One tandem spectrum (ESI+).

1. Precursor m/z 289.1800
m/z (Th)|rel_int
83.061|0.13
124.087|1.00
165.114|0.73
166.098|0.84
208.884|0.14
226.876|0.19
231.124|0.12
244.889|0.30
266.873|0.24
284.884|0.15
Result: Tentative composition C18H25O3+. This spectrum alone may not be enough to confirm it. Much of the strong signal is not assigned to this ion. It comes off at 7.7 min.

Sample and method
Source: Homo sapiens
Mass spectrometer: Q Exactive
Time: day 2
Extract: ethanol-water (9:1)
Method: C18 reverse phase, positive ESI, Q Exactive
Material: feces
